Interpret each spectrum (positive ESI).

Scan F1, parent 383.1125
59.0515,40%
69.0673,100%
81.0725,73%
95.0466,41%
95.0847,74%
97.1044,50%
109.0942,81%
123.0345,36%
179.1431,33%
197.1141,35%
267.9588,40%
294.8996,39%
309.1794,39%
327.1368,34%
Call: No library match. Formula: undetermined. Low-mass fragments fit 95.0847 C7H11+. Retention time: 1133 s.

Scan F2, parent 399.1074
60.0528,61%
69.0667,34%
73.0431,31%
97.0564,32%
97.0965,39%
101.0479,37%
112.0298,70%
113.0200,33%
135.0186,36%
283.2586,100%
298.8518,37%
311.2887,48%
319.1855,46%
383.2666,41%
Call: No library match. Formula: undetermined. Retention time: 1134 s.

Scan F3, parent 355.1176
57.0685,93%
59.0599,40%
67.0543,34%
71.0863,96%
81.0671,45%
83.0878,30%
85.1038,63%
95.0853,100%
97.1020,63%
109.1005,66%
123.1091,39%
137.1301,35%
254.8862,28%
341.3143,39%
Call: Best ion formula, uncertain: C20H19O6+. Retention time: 1135 s.

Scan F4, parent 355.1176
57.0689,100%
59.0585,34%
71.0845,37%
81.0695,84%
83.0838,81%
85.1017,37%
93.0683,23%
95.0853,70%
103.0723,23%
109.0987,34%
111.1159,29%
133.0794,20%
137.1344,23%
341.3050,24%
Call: Best ion formula, uncertain: C20H19O6+. Much of the strong signal is not assigned to this ion. Retention time: 1142 s.

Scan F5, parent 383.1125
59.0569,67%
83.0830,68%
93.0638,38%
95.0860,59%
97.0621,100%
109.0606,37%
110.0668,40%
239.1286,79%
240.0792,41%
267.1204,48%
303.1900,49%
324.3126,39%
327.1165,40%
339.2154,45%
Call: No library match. Formula: undetermined. Low-mass fragments fit 95.0860 C7H11+. Retention time: 1144 s.

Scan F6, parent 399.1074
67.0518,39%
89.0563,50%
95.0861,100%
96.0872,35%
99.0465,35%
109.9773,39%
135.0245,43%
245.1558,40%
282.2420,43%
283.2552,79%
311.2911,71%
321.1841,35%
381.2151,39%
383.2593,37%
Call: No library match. Formula: undetermined. Low-mass fragments fit 95.0861 C7H11+. Retention time: 1145 s.

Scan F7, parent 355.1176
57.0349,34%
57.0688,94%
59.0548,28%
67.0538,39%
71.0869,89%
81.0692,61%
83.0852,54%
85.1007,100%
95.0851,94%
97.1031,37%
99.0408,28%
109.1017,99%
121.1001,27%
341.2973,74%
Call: Best ion formula, uncertain: C20H19O6+. Retention time: 1146 s.

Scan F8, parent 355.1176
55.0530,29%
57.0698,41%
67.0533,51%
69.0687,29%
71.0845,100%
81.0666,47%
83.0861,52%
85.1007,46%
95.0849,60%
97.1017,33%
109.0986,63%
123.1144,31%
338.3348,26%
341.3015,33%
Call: Best ion formula, uncertain: C20H19O6+. Retention time: 1149 s.

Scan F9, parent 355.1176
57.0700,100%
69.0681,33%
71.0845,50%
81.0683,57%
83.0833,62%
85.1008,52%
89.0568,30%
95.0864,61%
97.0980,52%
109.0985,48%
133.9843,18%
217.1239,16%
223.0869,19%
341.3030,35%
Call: Best ion formula, uncertain: C20H19O6+. Much of the strong signal is not assigned to this ion. Retention time: 1153 s.

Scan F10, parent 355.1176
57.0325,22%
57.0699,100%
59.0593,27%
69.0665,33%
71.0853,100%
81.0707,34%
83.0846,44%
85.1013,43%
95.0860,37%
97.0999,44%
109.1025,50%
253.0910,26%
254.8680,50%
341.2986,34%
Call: Best ion formula, uncertain: C20H19O6+. Retention time: 1156 s.

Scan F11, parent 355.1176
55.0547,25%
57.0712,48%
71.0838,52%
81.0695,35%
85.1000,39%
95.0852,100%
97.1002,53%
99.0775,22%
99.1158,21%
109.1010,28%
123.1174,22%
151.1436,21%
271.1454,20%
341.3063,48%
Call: Best ion formula, uncertain: C20H19O6+. A better scan would help confirm this. Retention time: 1160 s.

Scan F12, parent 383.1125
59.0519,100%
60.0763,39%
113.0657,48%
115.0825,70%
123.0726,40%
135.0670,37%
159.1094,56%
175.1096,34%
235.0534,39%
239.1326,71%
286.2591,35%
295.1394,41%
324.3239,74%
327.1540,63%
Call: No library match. Formula: undetermined. Retention time: 1161 s.

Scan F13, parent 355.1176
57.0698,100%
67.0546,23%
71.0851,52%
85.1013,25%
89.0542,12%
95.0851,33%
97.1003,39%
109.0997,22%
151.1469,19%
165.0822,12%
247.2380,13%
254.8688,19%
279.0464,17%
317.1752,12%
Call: Best ion formula, uncertain: C20H19O6+. Retention time: 1163 s.

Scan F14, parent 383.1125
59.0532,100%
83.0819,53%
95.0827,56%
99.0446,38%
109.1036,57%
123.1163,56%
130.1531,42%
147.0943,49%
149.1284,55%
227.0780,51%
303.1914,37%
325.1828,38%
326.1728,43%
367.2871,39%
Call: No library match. Formula: undetermined. Low-mass fragments fit 123.1163 C9H15+, 99.0446 C5H7O2+. Retention time: 1165 s.

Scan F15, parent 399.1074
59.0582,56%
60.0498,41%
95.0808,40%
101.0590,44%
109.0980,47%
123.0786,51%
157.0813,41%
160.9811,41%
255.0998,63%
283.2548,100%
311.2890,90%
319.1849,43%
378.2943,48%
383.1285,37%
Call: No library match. Formula: undetermined. Retention time: 1166 s.

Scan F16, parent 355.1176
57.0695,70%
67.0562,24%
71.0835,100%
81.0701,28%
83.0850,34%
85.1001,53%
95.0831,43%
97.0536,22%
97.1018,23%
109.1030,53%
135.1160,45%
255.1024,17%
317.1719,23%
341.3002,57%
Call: Best ion formula, uncertain: C20H19O6+. Much of the strong signal is not assigned to this ion. Retention time: 1167 s.

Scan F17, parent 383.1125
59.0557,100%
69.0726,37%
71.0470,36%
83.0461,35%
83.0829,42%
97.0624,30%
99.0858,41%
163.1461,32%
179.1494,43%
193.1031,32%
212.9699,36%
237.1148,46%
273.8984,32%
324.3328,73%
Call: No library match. Formula: undetermined. Retention time: 1168 s.

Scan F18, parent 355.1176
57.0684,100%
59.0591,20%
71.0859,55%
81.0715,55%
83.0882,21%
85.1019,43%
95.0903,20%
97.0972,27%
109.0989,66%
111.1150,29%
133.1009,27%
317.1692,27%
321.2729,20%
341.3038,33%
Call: Best ion formula, uncertain: C20H19O6+. A better scan would help confirm this. Much of the strong signal is not assigned to this ion. Retention time: 1170 s.

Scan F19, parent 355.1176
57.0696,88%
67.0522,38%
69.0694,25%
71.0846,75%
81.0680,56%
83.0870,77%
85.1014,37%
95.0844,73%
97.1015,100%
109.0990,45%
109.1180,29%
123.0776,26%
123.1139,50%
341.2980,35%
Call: Best ion formula, uncertain: C20H19O6+. Much of the strong signal is not assigned to this ion. Retention time: 1174 s.

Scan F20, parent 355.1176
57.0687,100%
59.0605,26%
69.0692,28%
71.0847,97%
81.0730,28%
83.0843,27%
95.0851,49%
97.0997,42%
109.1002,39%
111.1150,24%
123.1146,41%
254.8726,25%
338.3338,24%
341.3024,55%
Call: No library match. Formula: undetermined. Low-mass fragments fit 109.1002 C8H13+, 95.0851 C7H11+, 83.0843 C6H11+, 71.0847 C5H11+, 69.0692 C5H9+, 59.0605 C2H7N2+, 57.0687 C4H9+. Retention time: 1177 s.

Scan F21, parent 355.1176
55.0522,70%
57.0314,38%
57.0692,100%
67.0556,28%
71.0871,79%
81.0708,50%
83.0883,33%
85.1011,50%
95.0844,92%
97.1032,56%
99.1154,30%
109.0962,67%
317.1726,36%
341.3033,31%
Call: Best ion formula, uncertain: C20H19O6+. Much of the strong signal is not assigned to this ion. Retention time: 1181 s.

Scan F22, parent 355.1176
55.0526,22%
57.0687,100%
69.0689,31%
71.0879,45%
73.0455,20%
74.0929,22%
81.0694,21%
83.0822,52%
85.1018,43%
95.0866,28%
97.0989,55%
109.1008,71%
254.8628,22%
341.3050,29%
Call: Best ion formula, uncertain: C20H19O6+. Much of the strong signal is not assigned to this ion. Retention time: 1184 s.

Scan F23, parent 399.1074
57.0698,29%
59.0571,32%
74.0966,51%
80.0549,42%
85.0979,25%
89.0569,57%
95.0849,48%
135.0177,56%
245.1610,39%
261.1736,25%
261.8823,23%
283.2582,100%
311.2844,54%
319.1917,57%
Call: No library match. Formula: undetermined. Low-mass fragments fit 95.0849 C7H11+, 74.0966 C4H12N+, 57.0698 C4H9+. Retention time: 1187 s.

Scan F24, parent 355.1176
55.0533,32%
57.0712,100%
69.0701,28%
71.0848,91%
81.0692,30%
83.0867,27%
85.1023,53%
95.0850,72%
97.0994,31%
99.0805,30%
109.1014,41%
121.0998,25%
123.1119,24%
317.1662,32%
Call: Best ion formula, uncertain: C20H19O6+. Retention time: 1188 s.

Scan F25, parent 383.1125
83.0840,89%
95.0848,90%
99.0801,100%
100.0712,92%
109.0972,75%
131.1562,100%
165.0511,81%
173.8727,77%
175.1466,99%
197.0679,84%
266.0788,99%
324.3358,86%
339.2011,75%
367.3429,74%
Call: Best ion formula, uncertain: C21H19O7+. Much of the strong signal is not assigned to this ion. Retention time: 1189 s.

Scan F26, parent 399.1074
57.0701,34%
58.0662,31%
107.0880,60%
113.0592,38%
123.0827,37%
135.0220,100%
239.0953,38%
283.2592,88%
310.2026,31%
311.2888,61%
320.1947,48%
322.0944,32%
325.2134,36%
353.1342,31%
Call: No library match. Formula: undetermined. Low-mass fragments fit 57.0701 C4H9+. Retention time: 1190 s.

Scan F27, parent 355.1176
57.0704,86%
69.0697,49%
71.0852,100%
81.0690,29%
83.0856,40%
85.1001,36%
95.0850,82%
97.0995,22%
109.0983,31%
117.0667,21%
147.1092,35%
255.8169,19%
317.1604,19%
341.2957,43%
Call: Best ion formula, uncertain: C20H19O6+. Retention time: 1191 s.

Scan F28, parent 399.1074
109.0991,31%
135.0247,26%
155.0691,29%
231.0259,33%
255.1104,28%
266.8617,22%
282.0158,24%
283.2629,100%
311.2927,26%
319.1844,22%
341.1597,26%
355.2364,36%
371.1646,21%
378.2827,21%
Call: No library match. Formula: undetermined. Retention time: 1194 s.

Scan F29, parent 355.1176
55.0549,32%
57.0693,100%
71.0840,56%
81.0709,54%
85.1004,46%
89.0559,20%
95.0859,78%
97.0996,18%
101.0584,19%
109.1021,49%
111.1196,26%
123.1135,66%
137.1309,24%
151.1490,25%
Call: Best ion formula, uncertain: C20H19O6+. Much of the strong signal is not assigned to this ion. Retention time: 1195 s.

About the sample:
Sample origin: Homo sapiens
MS platform: 6520 Quadrupole Time-of-Flight LC/MS
Study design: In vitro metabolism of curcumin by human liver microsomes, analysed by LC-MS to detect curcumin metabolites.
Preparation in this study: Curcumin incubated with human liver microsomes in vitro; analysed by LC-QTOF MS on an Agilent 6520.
Treatment: curcumin
Material: human liver microsomes
Setting: in vitro incubation
Project: curcumin metabolite by human liver microsomes in vitro
